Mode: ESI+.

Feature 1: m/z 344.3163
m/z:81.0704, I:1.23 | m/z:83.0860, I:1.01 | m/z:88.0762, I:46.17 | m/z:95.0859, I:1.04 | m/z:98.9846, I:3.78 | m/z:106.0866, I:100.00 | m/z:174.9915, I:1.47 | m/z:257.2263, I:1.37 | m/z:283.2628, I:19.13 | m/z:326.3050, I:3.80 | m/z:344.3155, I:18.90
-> [M+H]+ of C20H41NO3; probably N,N-bis(2-hydroxyethyl)hexadecanamide, CCCCCCCCCCCCCCCC(=O)N(CCO)CCO or a near isomer. RT 419 s.
Fragment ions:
  m/z 344.3155 precursor
  m/z 283.2628 C18H35O2+ loss of C2H7NO
  m/z 106.0866 C4H12NO2+
  m/z 88.0762 C4H10NO+
Ranked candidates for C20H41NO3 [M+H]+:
  78% N,N-bis(2-hydroxyethyl)hexadecanamide, CCCCCCCCCCCCCCCC(=O)N(CCO)CCO
  22% something else

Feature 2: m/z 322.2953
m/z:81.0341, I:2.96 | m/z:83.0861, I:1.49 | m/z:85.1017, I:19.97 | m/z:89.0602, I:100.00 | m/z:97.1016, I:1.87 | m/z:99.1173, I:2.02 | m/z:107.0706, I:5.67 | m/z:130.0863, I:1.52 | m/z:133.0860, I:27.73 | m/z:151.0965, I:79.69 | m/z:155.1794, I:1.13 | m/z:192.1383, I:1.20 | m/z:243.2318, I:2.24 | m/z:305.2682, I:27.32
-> Tentatively 2-[2-(2-undecoxyethoxy)ethoxy]ethanol, CCCCCCCCCCCOCCOCCOCCO or a related isomer (C17H36O4, [M+NH4]+). RT 412 s.
Fragment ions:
  m/z 305.2682 C17H37O4+ loss of NH3
  m/z 151.0965 C6H15O4+
  m/z 107.0706 C4H11O3+
  m/z 85.1017 C6H13+
Ranked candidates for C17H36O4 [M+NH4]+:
  69% 2-[2-(2-undecoxyethoxy)ethoxy]ethanol, CCCCCCCCCCCOCCOCCOCCO
  7% 2-[2-[2-(9-methyldecoxy)ethoxy]ethoxy]ethanol, CC(C)CCCCCCCCOCCOCCOCCO
  24% something else

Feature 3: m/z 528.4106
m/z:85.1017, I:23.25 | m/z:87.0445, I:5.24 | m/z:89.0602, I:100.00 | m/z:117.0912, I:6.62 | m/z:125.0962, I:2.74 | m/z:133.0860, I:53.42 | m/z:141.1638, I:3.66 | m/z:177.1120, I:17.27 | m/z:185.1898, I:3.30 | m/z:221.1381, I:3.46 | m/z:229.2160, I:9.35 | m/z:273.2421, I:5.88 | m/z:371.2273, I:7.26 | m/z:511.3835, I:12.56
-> Tentatively CCCCCCCCCCOCCOCCOCCOCCOCCOCCOCCOCCO or a related isomer (C26H54O9, [M+NH4]+). Class: Organooxygen compounds. RT 398 s.
Fragment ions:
  m/z 511.3835 C26H55O9+ loss of NH3
  m/z 371.2273 C16H35O9+
  m/z 273.2421 C16H33O3+
  m/z 229.2160 C14H29O2+
  m/z 177.1120 C8H17O4+
  m/z 133.0860 C6H13O3+
  m/z 117.0912 C6H13O2+
  m/z 89.0602 C4H9O2+
  m/z 87.0445 C4H7O2+
  m/z 85.1017 C6H13+
Ranked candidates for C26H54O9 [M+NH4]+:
  70% CCCCCCCCCCOCCOCCOCCOCCOCCOCCOCCOCCO
  30% something else

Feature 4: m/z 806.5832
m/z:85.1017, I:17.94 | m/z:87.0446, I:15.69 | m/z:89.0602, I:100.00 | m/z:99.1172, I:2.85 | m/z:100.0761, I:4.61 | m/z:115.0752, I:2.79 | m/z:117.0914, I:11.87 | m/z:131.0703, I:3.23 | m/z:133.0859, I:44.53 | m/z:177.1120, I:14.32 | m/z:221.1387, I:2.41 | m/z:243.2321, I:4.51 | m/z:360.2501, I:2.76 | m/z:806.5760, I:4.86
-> Ion C39H84NO15+, likely [M+NH4]+ of C39H80O15; structure open. RT 405 s.
Fragment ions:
  m/z 806.5760 precursor
  m/z 243.2321 C15H31O2+
  m/z 177.1120 C8H17O4+
  m/z 133.0859 C6H13O3+
  m/z 117.0914 C6H13O2+
  m/z 89.0602 C4H9O2+
  m/z 87.0446 C4H7O2+
  m/z 85.1017 C6H13+
Ranked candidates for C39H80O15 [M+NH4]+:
  30% CCCCCCCCCCCOCCOCCOCCOCCOCCOCCOCCOCCOCCOCCOCCOCCOCCOCCO
  70% something else

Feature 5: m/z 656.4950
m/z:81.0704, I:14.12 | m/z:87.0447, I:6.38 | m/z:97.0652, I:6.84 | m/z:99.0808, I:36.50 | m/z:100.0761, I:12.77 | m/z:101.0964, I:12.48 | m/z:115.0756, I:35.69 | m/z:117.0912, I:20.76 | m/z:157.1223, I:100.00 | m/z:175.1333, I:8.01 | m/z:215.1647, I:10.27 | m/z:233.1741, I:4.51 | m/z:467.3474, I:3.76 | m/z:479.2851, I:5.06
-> Ion C33H70NO11+, likely [M+NH4]+ of C33H66O11; structure open. Class: Organooxygen compounds. RT 405 s.
Fragment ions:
  m/z 233.1741 C12H25O4+
  m/z 215.1647 C12H23O3+
  m/z 175.1333 C9H19O3+
  m/z 157.1223 C9H17O2+
  m/z 117.0912 C6H13O2+
  m/z 115.0756 C6H11O2+
  m/z 101.0964 C6H13O+
  m/z 99.0808 C6H11O+
  m/z 97.0652 C6H9O+
  m/z 87.0447 C4H7O2+
  m/z 81.0704 C6H9+
Ranked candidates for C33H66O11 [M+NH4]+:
  15% C=CCOCC(C)OCC(C)OCC(C)OCC(C)OCC(C)OCC(C)OCC(C)OCC(C)OCC(C)OCC(C)O (in silico)
  5% C=CCOC(C)COC(C)COC(C)COC(C)COC(C)COC(C)COC(C)COC(C)COC(C)COC(C)CO (in silico)
  80% something else

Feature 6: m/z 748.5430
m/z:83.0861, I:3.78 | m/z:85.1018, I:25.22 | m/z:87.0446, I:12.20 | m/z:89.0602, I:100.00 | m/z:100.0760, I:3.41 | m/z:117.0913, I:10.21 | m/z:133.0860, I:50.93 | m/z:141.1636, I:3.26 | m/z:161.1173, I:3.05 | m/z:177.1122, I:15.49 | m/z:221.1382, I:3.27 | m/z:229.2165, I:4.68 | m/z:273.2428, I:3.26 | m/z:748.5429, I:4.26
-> Tentatively CCCCCCCCCCOCCOCCOCCOCCOCCOCCOCCOCCOCCOCCOCCOCCOCCO or a related isomer (C36H74O14, [M+NH4]+). RT 395 s.
Fragment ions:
  m/z 748.5429 precursor
  m/z 229.2165 C14H29O2+
  m/z 177.1122 C8H17O4+
  m/z 133.0860 C6H13O3+
  m/z 117.0913 C6H13O2+
  m/z 89.0602 C4H9O2+
  m/z 87.0446 C4H7O2+
  m/z 85.1018 C6H13+
Ranked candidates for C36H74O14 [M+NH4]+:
  58% CCCCCCCCCCOCCOCCOCCOCCOCCOCCOCCOCCOCCOCCOCCOCCOCCO
  42% something else

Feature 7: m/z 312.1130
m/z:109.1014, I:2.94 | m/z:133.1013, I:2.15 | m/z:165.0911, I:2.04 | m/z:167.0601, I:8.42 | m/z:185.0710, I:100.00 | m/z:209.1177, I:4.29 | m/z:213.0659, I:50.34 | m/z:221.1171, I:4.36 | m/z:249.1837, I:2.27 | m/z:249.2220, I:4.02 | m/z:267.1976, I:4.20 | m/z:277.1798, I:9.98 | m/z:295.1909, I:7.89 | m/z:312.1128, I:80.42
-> No confident formula. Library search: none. RT 389 s.

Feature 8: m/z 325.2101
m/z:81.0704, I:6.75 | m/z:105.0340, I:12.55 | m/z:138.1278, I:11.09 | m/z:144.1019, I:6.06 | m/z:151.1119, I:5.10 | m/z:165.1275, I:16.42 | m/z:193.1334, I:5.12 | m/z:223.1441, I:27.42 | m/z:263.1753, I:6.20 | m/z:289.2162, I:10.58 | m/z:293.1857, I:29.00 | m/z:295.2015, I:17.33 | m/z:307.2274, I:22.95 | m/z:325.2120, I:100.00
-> Best ion formula, uncertain: C17H29N2O4+. This scan alone may not settle the call. RT 392 s.
Fragment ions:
  m/z 325.2120 precursor
  m/z 295.2015 C16H27N2O3+ loss of CH2O
  m/z 293.1857 C16H25N2O3+ loss of CH4O
  m/z 263.1753 C15H23N2O2+ loss of C2H6O2
  m/z 223.1441 C12H19N2O2+
  m/z 193.1334 C11H17N2O+
  m/z 165.1275 C11H17O+
  m/z 151.1119 C10H15O+
  m/z 144.1019 C7H14NO2+
  m/z 138.1278 C9H16N+
  m/z 105.0340 C7H5O+
  m/z 81.0704 C6H9+

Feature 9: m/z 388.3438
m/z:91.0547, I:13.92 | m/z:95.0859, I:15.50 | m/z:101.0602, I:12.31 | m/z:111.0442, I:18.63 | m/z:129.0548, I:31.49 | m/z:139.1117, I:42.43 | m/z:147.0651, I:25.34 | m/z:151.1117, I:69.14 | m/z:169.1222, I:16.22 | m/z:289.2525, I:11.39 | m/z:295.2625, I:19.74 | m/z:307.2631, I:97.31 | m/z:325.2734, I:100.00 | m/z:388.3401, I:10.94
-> Formula candidates: C22H46NO4+ (score 0.51, explains 97%). If right, neutral C22H42O4, [M+NH4]+. Assuming C22H46NO4+: fragments: 325.2734 C20H37O3+, 307.2631 C20H35O2+, 295.2625 C19H35O2+, 289.2525 C20H33O+, 169.1222 C10H17O2+, 151.1117 C10H15O+, 147.0651 C6H11O4+, 139.1117 C9H15O+, 129.0548 C6H9O3+, 111.0442 C6H7O2+, 101.0602 C5H9O2+, 95.0859 C7H11+, 91.0547 C7H7+. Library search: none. RT 395 s.

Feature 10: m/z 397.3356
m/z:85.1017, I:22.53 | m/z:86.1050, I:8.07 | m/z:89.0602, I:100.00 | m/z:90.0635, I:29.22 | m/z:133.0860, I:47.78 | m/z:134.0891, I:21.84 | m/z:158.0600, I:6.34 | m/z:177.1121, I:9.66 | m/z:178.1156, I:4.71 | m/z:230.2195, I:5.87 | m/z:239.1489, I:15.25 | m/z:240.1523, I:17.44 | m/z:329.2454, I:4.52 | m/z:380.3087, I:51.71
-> Losses from the precursor: NH3 to 380.3087. By mass alone: 89.0602 C4H9O2+, 85.1017 C6H13+. Commonly read as 89.0602 (polyethylene glycol unit), though other structures fit. No confident formula. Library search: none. RT 402 s.

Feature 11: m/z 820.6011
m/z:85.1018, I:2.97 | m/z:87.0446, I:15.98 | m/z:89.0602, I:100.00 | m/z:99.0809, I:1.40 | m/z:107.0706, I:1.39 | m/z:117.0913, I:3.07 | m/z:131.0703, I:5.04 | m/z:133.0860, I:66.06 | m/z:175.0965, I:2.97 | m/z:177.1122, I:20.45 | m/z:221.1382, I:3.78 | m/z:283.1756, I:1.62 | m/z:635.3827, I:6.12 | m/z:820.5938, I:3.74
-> Ion C40H86NO15+, likely [M+NH4]+ of C40H82O15; structure open. This scan alone may not settle the call. RT 403 s.
Fragment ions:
  m/z 820.5938 precursor
  m/z 635.3827 C28H59O15+
  m/z 177.1122 C8H17O4+
  m/z 133.0860 C6H13O3+
  m/z 131.0703 C6H11O3+
  m/z 89.0602 C4H9O2+
  m/z 87.0446 C4H7O2+
Ranked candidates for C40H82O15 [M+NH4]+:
  39% CCCCCCCCCCCCOCCOCCOCCOCCOCCOCCOCCOCCOCCOCCOCCOCCOCCOCCO
  61% something else

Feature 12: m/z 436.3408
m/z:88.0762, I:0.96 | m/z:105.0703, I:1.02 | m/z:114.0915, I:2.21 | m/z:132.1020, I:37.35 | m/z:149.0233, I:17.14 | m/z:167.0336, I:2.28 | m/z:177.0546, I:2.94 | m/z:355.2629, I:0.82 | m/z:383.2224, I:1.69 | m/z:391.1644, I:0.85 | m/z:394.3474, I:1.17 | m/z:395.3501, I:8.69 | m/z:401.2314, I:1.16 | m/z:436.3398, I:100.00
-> Composition C26H46NO4+; not identified further. This scan alone may not settle the call. RT 382 s.
Fragment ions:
  m/z 436.3398 precursor
  m/z 177.0546 C10H9O3+
  m/z 167.0336 C8H7O4+
  m/z 149.0233 C8H5O3+

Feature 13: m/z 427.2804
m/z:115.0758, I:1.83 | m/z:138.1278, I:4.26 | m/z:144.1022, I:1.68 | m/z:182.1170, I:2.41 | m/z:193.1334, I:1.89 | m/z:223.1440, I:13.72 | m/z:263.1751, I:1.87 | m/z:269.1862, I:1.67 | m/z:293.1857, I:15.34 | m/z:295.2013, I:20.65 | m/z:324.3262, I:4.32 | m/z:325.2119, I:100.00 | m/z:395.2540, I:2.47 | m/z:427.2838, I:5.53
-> Formula candidates: C22H39N2O6+ (score 0.59, explains 95%). If right, neutral C22H38N2O6, [M+H]+. Assuming C22H39N2O6+: main product ions: 325.2119 C17H29N2O4+, 295.2013 C16H27N2O3+, 293.1857 C16H25N2O3+, 223.1440 C12H19N2O2+, 138.1278 C9H16N+. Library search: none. RT 401 s.

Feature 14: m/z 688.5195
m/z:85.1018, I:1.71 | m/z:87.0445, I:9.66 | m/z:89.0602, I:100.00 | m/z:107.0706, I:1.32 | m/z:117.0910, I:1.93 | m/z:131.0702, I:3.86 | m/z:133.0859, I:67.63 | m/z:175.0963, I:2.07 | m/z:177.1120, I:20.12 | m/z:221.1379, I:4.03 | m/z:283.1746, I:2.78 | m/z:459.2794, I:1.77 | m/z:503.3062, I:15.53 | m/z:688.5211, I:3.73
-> Ion C34H74NO12+, likely [M+NH4]+ of C34H70O12; structure open. RT 404 s.
Fragment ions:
  m/z 688.5211 precursor
  m/z 503.3062 C22H47O12+
  m/z 221.1379 C10H21O5+
  m/z 177.1120 C8H17O4+
  m/z 133.0859 C6H13O3+
  m/z 89.0602 C4H9O2+
  m/z 87.0445 C4H7O2+
Ranked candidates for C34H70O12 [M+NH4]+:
  36% CCCCCCCCCCCCOCCOCCOCCOCCOCCOCCOCCOCCOCCOCCOCCO
  4% CCCCCCCCCCC(C)OCCOCCOCCOCCOCCOCCOCCOCCOCCOCCOCCO (in silico)
  60% something else

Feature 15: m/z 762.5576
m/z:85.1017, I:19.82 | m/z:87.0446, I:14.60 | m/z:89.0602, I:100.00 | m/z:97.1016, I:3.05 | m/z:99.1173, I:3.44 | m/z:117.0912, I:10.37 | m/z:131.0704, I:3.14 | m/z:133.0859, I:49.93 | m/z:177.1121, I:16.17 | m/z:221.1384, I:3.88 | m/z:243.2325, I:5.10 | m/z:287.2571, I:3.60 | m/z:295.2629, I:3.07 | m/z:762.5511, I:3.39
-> Best ion formula, uncertain: C37H80NO14+. RT 404 s.
Fragment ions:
  m/z 762.5511 precursor
  m/z 243.2325 C15H31O2+
  m/z 177.1121 C8H17O4+
  m/z 133.0859 C6H13O3+
  m/z 117.0912 C6H13O2+
  m/z 89.0602 C4H9O2+
  m/z 87.0446 C4H7O2+
  m/z 85.1017 C6H13+
Ranked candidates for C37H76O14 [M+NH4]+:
  12% CCCCCCCCCCOCC(C)OCCOCCOCCOCCOCCOCCOCCOCCOCCOCCOCCOCCO (in silico)
  3% CCCCCCCCCCCOCCOCCOCCOCCOCCOCCOCCOCCOCCOCCOCCOCCOCCO
  85% something else

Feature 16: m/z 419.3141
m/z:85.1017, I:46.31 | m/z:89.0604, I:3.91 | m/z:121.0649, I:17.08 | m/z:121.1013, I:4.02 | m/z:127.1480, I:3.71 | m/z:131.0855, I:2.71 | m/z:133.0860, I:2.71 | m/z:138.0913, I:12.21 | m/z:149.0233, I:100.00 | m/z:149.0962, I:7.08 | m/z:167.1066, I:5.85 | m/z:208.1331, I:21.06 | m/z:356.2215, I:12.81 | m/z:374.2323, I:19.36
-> Ion C26H43O4+, likely [M+H]+ of C26H42O4; structure open. RT 394 s.
Fragment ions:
  m/z 167.1066 C10H15O2+
  m/z 149.0962 C10H13O+
  m/z 149.0233 C8H5O3+
  m/z 121.1013 C9H13+
  m/z 121.0649 C8H9O+
  m/z 85.1017 C6H13+
Ranked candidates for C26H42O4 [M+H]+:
  30% Diisononyl phthalate, CC(C)CCCCCCOC(=O)c1ccccc1C(=O)OCCCCCCC(C)C
  6% Bis(3,5,5-trimethylhexyl) phthalate, CC(CCOC(=O)c1ccccc1C(=O)OCCC(C)CC(C)(C)C)CC(C)(C)C
  5% Dinonyl phthalate, CCCCCCCCCOC(=O)c1ccccc1C(=O)OCCCCCCCCC
  59% something else

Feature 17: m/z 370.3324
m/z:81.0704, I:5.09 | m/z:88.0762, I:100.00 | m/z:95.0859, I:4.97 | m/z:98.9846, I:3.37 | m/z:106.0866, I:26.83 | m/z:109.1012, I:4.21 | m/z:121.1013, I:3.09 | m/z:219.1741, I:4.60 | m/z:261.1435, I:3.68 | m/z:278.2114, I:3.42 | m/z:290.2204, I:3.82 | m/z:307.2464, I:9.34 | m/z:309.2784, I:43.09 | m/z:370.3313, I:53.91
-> Likely the lipid FA 18:1 amide of diethanolamine (C22H43NO3, [M+H]+). RT 383 s.
Fragment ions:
  m/z 370.3313 precursor
  m/z 309.2784 C20H37O2+ loss of C2H7NO
  m/z 109.1012 C8H13+
  m/z 106.0866 C4H12NO2+
  m/z 95.0859 C7H11+
  m/z 88.0762 C4H10NO+
  m/z 81.0704 C6H9+

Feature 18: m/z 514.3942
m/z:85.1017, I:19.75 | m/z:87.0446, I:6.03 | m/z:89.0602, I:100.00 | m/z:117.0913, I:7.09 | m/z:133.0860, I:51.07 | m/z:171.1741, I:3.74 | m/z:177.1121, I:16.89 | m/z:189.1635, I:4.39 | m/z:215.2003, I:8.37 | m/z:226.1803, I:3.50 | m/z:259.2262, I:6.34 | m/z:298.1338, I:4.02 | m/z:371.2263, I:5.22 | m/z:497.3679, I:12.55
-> [M+NH4]+ of C25H52O9; best candidate, uncertain: CCCCCCCCCOCCOCCOCCOCCOCCOCCOCCOCCO. Class: Organooxygen compounds. RT 388 s.
Fragment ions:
  m/z 497.3679 C25H53O9+ loss of NH3
  m/z 371.2263 C16H35O9+
  m/z 259.2262 C15H31O3+
  m/z 215.2003 C13H27O2+
  m/z 189.1635 C14H21+
  m/z 177.1121 C8H17O4+
  m/z 133.0860 C6H13O3+
  m/z 117.0913 C6H13O2+
  m/z 89.0602 C4H9O2+
  m/z 87.0446 C4H7O2+
  m/z 85.1017 C6H13+
Ranked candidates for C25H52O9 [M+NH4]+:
  65% CCCCCCCCCOCCOCCOCCOCCOCCOCCOCCOCCO
  35% something else

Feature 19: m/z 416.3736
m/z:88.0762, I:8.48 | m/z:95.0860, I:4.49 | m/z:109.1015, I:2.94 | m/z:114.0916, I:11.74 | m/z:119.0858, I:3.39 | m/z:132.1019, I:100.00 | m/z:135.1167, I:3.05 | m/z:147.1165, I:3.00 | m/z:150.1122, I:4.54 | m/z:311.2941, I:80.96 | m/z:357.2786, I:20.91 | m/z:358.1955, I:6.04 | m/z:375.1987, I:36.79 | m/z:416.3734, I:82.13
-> Tentatively CCCCCCCCCCCCCCCCCC(=O)OCCN(CCO)CCO or a related isomer (C24H49NO4, [M+H]+). RT 386 s.
Fragment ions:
  m/z 416.3734 precursor
  m/z 311.2941 C20H39O2+
  m/z 150.1122 C6H16NO3+
  m/z 132.1019 C6H14NO2+
  m/z 114.0916 C6H12NO+
  m/z 95.0860 C7H11+
  m/z 88.0762 C4H10NO+
Ranked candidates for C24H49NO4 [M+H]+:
  60% CCCCCCCCCCCCCCCCCC(=O)OCCN(CCO)CCO
  40% something else

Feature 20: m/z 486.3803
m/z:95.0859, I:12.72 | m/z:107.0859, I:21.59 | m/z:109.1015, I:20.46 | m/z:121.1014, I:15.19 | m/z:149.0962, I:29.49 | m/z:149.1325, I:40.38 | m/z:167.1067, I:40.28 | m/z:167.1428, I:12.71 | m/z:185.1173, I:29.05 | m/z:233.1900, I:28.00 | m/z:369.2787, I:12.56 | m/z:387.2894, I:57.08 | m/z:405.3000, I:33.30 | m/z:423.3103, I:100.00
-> Formula candidates: C27H52NO6+ (score 0.68, explains 100%). Assuming C27H52NO6+: assigned ions: 423.3103 C25H43O5+, 405.3000 C25H41O4+, 387.2894 C25H39O3+, 369.2787 C25H37O2+, 233.1900 C16H25O+, 185.1173 C10H17O3+, 167.1428 C11H19O+, 167.1067 C10H15O2+, 149.1325 C11H17+, 149.0962 C10H13O+, 121.1014 C9H13+, 109.1015 C8H13+, 107.0859 C8H11+, 95.0859 C7H11+. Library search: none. RT 385 s.

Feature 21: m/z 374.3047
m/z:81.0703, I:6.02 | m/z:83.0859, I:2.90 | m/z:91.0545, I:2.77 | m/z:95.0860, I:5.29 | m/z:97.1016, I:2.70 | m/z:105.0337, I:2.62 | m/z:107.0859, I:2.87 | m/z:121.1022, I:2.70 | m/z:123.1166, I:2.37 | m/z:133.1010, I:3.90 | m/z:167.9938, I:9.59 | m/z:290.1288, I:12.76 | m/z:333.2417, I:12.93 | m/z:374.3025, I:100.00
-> By mass alone: 133.1010 C10H13+, 123.1166 C9H15+, 121.1022 C9H13+, 107.0859 C8H11+, 97.1016 C7H13+, 95.0860 C7H11+, 91.0545 C7H7+, 83.0859 C6H11+, 81.0703 C6H9+. Commonly read as 91.0545 (benzyl or tropylium), though other structures fit. No confident formula. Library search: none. RT 429 s.

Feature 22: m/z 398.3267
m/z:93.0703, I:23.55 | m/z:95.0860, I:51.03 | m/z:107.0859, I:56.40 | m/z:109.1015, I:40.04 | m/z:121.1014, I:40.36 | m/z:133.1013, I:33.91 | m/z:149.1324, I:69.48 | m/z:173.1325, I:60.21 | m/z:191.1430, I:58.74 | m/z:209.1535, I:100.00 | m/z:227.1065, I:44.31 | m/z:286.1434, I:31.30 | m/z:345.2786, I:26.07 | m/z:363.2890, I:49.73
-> Ion C23H44NO4+, likely [M+NH4]+ of C23H40O4; structure open. RT 396 s.
Fragment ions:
  m/z 363.2890 C23H39O3+ loss of H2O + NH3
  m/z 345.2786 C23H37O2+ loss of 2 H2O + NH3
  m/z 209.1535 C13H21O2+
  m/z 191.1430 C13H19O+
  m/z 173.1325 C13H17+
  m/z 149.1324 C11H17+
  m/z 133.1013 C10H13+
  m/z 121.1014 C9H13+
  m/z 109.1015 C8H13+
  m/z 107.0859 C8H11+
  m/z 95.0860 C7H11+
  m/z 93.0703 C7H9+

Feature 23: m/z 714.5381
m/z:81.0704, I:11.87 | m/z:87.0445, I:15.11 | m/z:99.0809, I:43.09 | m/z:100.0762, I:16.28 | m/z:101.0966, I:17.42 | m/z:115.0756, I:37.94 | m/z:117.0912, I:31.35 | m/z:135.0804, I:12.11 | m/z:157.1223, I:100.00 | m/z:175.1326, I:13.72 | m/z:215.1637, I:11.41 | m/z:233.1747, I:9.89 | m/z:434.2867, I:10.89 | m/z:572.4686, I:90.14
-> Best ion formula, uncertain: C36H76NO12+. RT 412 s.
Fragment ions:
  m/z 233.1747 C12H25O4+
  m/z 215.1637 C12H23O3+
  m/z 175.1326 C9H19O3+
  m/z 157.1223 C9H17O2+
  m/z 135.0804 C9H11O+
  m/z 117.0912 C6H13O2+
  m/z 115.0756 C6H11O2+
  m/z 101.0966 C6H13O+
  m/z 99.0809 C6H11O+
  m/z 87.0445 C4H7O2+
  m/z 81.0704 C6H9+
Ranked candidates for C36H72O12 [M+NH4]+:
  17% C=CCOCC(C)OCC(C)OCC(C)OCC(C)OCC(C)OCC(C)OCC(C)OCC(C)OCC(C)OCC(C)OCC(C)O (in silico)
  83% something else

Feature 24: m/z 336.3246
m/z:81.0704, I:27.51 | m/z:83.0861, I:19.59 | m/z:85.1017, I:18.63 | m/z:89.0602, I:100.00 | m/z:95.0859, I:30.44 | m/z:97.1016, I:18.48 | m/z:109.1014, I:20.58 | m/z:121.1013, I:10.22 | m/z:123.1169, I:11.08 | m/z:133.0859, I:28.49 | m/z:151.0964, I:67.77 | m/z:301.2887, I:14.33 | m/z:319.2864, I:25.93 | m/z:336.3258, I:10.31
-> Best ion formula, uncertain: C22H42NO+. This scan alone may not settle the call. RT 420 s.

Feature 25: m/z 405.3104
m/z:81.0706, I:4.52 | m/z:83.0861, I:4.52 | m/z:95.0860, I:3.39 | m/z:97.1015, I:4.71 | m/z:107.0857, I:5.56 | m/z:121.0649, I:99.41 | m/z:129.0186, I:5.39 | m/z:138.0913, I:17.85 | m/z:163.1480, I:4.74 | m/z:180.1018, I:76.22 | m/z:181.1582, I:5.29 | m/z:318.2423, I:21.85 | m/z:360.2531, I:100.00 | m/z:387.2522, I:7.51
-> Best ion formula, uncertain: C24H41N2O3+. RT 415 s.
Fragment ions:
  m/z 360.2531 C22H34NO3+ loss of C2H7N
  m/z 318.2423 C20H32NO2+ loss of C4H9NO
  m/z 181.1582 C12H21O+
  m/z 180.1018 C10H14NO2+
  m/z 163.1480 C12H19+
  m/z 138.0913 C8H12NO+
  m/z 121.0649 C8H9O+
  m/z 107.0857 C8H11+
  m/z 97.1015 C7H13+
  m/z 83.0861 C6H11+
  m/z 81.0706 C6H9+

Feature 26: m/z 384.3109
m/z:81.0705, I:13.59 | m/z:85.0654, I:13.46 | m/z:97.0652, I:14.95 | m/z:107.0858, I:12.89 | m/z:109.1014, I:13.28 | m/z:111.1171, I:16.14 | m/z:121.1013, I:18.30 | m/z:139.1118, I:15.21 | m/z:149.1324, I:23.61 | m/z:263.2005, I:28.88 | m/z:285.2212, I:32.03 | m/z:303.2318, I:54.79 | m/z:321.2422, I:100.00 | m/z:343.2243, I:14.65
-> Ion C22H42NO4+, likely [M+NH4]+ of C22H38O4; structure open. RT 399 s.
Fragment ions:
  m/z 321.2422 C20H33O3+ loss of C2H9NO
  m/z 303.2318 C20H31O2+ loss of C2H11NO2
  m/z 285.2212 C20H29O+ loss of C2H13NO3
  m/z 149.1324 C11H17+
  m/z 139.1118 C9H15O+
  m/z 121.1013 C9H13+
  m/z 111.1171 C8H15+
  m/z 109.1014 C8H13+
  m/z 107.0858 C8H11+
  m/z 97.0652 C6H9O+
  m/z 85.0654 C5H9O+
  m/z 81.0705 C6H9+

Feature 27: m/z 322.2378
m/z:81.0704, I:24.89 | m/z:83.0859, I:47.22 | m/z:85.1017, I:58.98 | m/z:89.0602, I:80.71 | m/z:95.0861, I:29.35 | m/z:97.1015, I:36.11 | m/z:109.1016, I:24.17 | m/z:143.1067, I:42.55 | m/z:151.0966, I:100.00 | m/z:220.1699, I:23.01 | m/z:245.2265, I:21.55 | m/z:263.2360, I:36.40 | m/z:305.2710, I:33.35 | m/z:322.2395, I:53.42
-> Best ion formula, uncertain: C19H32NO3+. RT 403 s.
Fragment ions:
  m/z 322.2395 precursor
  m/z 263.2360 C18H31O+ loss of CHNO2
  m/z 245.2265 C18H29+ loss of CH3NO3
  m/z 220.1699 C14H22NO+
  m/z 143.1067 C8H15O2+
  m/z 109.1016 C8H13+
  m/z 97.1015 C7H13+
  m/z 95.0861 C7H11+
  m/z 85.1017 C6H13+
  m/z 83.0859 C6H11+
  m/z 81.0704 C6H9+

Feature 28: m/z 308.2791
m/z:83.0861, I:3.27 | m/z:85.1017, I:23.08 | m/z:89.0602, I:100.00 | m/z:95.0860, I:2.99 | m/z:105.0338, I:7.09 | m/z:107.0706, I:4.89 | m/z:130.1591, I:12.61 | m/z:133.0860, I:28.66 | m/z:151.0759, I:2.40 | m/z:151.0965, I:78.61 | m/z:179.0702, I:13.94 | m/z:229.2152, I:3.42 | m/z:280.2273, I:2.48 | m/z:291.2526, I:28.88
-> Tentatively 2-[2-(2-decoxyethoxy)ethoxy]ethanol, CCCCCCCCCCOCCOCCOCCO or a related isomer (C16H34O4, [M+NH4]+). Class: Organooxygen compounds. RT 401 s.
Fragment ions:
  m/z 291.2526 C16H35O4+ loss of NH3
  m/z 151.0965 C6H15O4+
  m/z 107.0706 C4H11O3+
  m/z 85.1017 C6H13+
Ranked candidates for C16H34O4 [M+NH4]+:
  55% 2-[2-(2-decoxyethoxy)ethoxy]ethanol, CCCCCCCCCCOCCOCCOCCO
  11% 2-[2-[2-(8-methylnonoxy)ethoxy]ethoxy]ethanol, CC(C)CCCCCCCOCCOCCOCCO
  34% something else

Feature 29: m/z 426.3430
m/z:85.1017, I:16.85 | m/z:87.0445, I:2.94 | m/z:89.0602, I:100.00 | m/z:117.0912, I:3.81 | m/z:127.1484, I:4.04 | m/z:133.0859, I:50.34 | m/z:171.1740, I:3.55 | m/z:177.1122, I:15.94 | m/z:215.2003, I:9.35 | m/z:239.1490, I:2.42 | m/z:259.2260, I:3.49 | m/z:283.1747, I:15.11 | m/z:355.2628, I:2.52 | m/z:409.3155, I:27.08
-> [M+NH4]+ of C21H44O7; best candidate, uncertain: CCCCCCCCCOCCOCCOCCOCCOCCOCCO. RT 391 s.
Fragment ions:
  m/z 409.3155 C21H45O7+ loss of NH3
  m/z 283.1747 C12H27O7+
  m/z 215.2003 C13H27O2+
  m/z 177.1122 C8H17O4+
  m/z 133.0859 C6H13O3+
  m/z 127.1484 C9H19+
  m/z 89.0602 C4H9O2+
  m/z 85.1017 C6H13+
Ranked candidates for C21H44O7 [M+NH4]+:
  66% CCCCCCCCCOCCOCCOCCOCCOCCOCCO
  34% something else

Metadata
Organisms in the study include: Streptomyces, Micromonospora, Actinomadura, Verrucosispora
Acquired on: Q Exactive
This injection: strain: PTE-012; medium: medium A1; time: 7 days; material: bacterial culture crude extract; extract: ethyl acetate; method: Q Exactive, C18, positive mode
Study: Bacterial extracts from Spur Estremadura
